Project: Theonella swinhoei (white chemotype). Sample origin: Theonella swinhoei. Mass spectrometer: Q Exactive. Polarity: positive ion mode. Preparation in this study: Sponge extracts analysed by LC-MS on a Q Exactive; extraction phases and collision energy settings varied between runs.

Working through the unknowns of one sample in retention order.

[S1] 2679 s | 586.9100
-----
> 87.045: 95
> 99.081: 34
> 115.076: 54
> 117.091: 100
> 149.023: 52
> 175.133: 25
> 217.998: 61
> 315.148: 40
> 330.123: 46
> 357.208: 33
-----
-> By mass alone: 117.091 C6H13O2+, 115.076 C6H11O2+, 99.081 C6H11O+, 87.045 C4H7O2+. Formula: undetermined. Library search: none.

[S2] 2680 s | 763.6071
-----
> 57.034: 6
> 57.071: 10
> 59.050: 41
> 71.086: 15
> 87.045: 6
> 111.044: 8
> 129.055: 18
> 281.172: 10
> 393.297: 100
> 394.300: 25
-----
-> By mass alone: 111.044 C6H7O2+, 87.045 C4H7O2+, 71.086 C5H11+, 59.050 C3H7O+, 57.071 C4H9+, 57.034 C3H5O+. Formula: undetermined. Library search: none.

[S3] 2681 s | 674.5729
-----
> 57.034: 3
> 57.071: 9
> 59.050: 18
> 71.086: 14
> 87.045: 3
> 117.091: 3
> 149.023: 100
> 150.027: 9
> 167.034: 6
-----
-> By mass alone: 71.086 C5H11+, 59.050 C3H7O+, 57.071 C4H9+. Formula: undetermined. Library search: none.

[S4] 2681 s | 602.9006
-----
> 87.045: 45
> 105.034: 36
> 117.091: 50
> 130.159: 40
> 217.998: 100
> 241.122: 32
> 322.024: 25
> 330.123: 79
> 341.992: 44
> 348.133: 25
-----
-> By mass alone: 130.159 C8H20N+, 117.091 C6H13O2+, 87.045 C4H7O2+. Formula: undetermined. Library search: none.

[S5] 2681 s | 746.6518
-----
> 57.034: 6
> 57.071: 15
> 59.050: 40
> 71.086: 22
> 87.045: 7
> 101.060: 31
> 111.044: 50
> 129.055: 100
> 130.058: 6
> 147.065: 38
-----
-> By mass alone: 111.044 C6H7O2+, 101.060 C5H9O2+, 87.045 C4H7O2+, 71.086 C5H11+, 59.050 C3H7O+, 57.071 C4H9+, 57.034 C3H5O+. Formula: undetermined. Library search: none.

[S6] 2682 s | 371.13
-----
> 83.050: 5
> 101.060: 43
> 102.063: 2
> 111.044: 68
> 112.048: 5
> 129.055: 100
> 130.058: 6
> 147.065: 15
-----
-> By mass alone: 111.044 C6H7O2+, 101.060 C5H9O2+, 83.050 C5H7O+. Formula: undetermined. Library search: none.

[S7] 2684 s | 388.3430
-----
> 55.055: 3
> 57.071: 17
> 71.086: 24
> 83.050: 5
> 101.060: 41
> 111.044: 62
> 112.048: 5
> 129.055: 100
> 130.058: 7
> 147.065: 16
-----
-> By mass alone: 111.044 C6H7O2+, 101.060 C5H9O2+, 71.086 C5H11+, 57.071 C4H9+. Formula: undetermined. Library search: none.

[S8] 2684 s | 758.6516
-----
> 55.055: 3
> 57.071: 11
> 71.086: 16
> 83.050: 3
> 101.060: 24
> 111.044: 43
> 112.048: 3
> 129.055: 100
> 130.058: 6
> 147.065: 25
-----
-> By mass alone: 111.044 C6H7O2+, 101.060 C5H9O2+, 71.086 C5H11+, 57.071 C4H9+. Formula: undetermined. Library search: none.

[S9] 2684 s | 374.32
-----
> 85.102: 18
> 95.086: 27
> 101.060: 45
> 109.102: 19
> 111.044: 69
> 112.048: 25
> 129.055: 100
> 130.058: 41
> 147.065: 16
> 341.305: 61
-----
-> By mass alone: 111.044 C6H7O2+, 109.102 C8H13+, 101.060 C5H9O2+, 95.086 C7H11+, 85.102 C6H13+. Formula: undetermined. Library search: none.

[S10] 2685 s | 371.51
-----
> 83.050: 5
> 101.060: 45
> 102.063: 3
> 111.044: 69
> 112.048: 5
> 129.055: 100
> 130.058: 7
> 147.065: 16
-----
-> By mass alone: 111.044 C6H7O2+, 101.060 C5H9O2+. Formula: undetermined. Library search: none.

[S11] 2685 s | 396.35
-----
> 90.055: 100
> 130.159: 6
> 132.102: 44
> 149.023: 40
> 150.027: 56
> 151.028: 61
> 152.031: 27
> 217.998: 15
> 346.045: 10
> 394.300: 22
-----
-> By mass alone: 130.159 C8H20N+, 90.055 C3H8NO2+. Formula: undetermined. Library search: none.

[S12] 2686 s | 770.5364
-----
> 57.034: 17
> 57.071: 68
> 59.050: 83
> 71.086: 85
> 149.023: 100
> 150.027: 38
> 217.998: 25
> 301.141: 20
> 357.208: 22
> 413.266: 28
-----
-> By mass alone: 71.086 C5H11+, 59.050 C3H7O+, 57.071 C4H9+, 57.034 C3H5O+. Formula: undetermined. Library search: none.

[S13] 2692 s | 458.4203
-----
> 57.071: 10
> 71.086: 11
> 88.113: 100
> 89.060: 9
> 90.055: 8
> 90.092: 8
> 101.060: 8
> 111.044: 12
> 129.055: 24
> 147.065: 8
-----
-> By mass alone: 111.044 C6H7O2+, 101.060 C5H9O2+, 90.092 C4H12NO+, 90.055 C3H8NO2+, 89.060 C4H9O2+, 88.113 C5H14N+, 71.086 C5H11+, 57.071 C4H9+. Formula: undetermined. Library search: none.

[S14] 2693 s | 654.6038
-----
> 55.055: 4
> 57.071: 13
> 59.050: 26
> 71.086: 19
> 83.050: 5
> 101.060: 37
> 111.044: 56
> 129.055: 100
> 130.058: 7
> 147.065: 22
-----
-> By mass alone: 111.044 C6H7O2+, 101.060 C5H9O2+, 71.086 C5H11+, 59.050 C3H7O+, 57.071 C4H9+. Formula: undetermined. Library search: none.

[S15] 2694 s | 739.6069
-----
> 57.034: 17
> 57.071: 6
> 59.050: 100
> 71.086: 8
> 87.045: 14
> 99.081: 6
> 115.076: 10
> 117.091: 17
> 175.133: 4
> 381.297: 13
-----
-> By mass alone: 117.091 C6H13O2+, 115.076 C6H11O2+, 99.081 C6H11O+, 87.045 C4H7O2+, 71.086 C5H11+, 59.050 C3H7O+, 57.071 C4H9+, 57.034 C3H5O+. Formula: undetermined. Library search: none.
